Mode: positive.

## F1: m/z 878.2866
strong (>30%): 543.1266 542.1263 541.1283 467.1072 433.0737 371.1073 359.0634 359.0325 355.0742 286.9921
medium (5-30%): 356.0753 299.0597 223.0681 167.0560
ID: Likely siloxane background ion. A better scan would help confirm this. (p = 0.88). Elutes at 563 s.

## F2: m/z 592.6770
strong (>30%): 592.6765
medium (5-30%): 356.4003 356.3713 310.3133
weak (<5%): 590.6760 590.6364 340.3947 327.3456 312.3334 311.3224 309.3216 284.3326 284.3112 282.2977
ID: Tentative composition C41H86N+. A better scan would help confirm this. Elutes at 576 s.

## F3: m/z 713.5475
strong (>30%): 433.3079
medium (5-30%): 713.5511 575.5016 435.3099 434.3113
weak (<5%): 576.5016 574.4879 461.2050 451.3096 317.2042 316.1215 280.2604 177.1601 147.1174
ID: Tentative composition C46H74NaO4+. Class: Steroids and steroid derivatives. (p = 0.63). Elutes at 584 s.
Structure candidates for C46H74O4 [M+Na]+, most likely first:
0.30 CCCCCC=CCC=CCCCCCCCC(=O)OC1CCC2(C)C3CCC4(C)C(C(C)C=CC(C)C(C)C)CCC4C34C=CC2(C1)OO4
0.06 Erinarol B, CCCCCC=CCC=CCCCCCCCC(=O)OC1C2=C3CCC(C(C)C=CC(C)C(C)C)C3(C)CCC2C2(C)CCC(O)CC23OC13
0.03 CCCCCC=CCC=CCCCCCCCC(=O)OC1CCC2(C)C3CCC4(C)C(CCC4C(C)C=CC(C)C(C)C)C3=CC(=O)C2(O)C1 (in silico)
0.61 not listed
Peaks:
713.5511 precursor
433.3079 C28H42NaO2+

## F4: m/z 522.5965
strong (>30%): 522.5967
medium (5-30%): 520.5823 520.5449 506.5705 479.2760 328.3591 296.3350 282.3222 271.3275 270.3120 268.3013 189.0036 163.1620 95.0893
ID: The ion is C36H76N+. Elutes at 586 s.

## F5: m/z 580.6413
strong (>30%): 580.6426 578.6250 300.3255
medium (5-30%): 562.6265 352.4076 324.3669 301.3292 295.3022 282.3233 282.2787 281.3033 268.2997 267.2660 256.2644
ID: Ranked ion formulas (unconfirmed): C39H82NO+ (score 0.30, explains 54%). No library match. Elutes at 617 s.

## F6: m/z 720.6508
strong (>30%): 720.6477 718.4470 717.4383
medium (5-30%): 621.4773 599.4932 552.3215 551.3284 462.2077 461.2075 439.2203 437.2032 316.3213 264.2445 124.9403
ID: Tentative composition C43H87NNaO5+. Another ion of the same compound would help confirm this. Much of the strong signal is not assigned to this ion. Elutes at 619 s.

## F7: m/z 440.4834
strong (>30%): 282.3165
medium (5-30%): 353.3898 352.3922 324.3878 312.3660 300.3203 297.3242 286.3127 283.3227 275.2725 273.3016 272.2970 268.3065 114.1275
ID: Tentative composition C29H62NO+. A better scan would help confirm this. (p = 0.82). Elutes at 629 s.
Peaks:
286.3127 C18H40NO+ loss of C11H22
282.3165 C19H40N+ loss of C10H22O
272.2970 C17H38NO+ loss of C12H24
114.1275 C7H16N+

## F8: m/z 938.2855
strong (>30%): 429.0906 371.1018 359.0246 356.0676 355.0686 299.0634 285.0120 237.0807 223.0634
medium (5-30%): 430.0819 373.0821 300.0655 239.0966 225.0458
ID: Likely siloxane background ion. (p = 0.95). Elutes at 657 s.

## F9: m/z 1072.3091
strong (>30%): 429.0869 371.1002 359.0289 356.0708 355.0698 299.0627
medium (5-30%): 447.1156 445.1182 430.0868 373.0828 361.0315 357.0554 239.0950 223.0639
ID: Likely siloxane background ion. (p = 0.95). Elutes at 664 s.

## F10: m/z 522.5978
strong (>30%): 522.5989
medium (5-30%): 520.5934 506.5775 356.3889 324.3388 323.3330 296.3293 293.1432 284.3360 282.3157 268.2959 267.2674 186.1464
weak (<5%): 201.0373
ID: Tentative composition C36H76N+. Elutes at 665 s.

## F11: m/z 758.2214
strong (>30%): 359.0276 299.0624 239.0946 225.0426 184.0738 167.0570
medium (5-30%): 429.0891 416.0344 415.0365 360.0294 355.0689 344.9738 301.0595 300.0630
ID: Likely siloxane background ion. (p = 0.95). Elutes at 692 s.

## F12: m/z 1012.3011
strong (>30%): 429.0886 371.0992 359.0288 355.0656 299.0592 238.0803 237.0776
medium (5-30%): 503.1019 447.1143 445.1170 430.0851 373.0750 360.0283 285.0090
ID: Likely siloxane background ion. (p = 0.95). Elutes at 709 s.

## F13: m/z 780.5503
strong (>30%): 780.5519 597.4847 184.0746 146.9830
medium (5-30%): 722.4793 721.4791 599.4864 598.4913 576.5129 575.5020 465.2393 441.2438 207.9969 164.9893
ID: A weak lead: PC 34:2, C42H80NO8P, [M+Na]+. (p = 0.63). Elutes at 727 s.
Peaks:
780.5519 precursor
722.4793 C38H70NNaO8P+ loss of C4H10
721.4791 C39H71NaO8P+ loss of C3H9N
465.2393 C23H39NaO6P+
441.2438 C23H38O6P+
146.9830 C2H5NaO4P+

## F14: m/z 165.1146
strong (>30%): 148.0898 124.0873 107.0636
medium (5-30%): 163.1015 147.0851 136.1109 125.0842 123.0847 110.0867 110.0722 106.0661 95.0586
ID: Tentative composition C8H13N4+. A better scan would help confirm this. Elutes at 735 s.

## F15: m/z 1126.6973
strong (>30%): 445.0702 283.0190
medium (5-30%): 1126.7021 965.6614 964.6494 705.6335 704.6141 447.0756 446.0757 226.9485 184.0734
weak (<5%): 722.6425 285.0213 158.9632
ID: Tentative composition C54H106NNaO19P+. (p = 0.81). Elutes at 741 s.
Structure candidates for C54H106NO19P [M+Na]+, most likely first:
0.11 MIPC-D (C24), CCCCCCCCCCCCCCCCCCCCCC(O)C(O)C(=O)NC(COP(=O)(O)OC1C(O)C(O)C(O)C(O)C1OC1OC(CO)C(O)C(O)C1O)C(O)C(O)CCCCCCCCCCCCCC
0.89 not listed
Peaks:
1126.7021 precursor
964.6494 C48H96NNaO14P+ loss of C6H10O5
283.0190 C6H13NaO9P+
226.9485 C3H2NO9P+•

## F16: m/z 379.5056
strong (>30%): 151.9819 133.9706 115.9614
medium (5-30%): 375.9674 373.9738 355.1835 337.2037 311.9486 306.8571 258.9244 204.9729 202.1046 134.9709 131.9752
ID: Likely inorganic or metal-containing ion. A better scan would help confirm this. (p = 0.52). Elutes at 755 s.

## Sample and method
MS platform: maXis
This injection: method: C18 reversed phase, ESI positive, maXis Q-TOF; run type: blank
Dataset: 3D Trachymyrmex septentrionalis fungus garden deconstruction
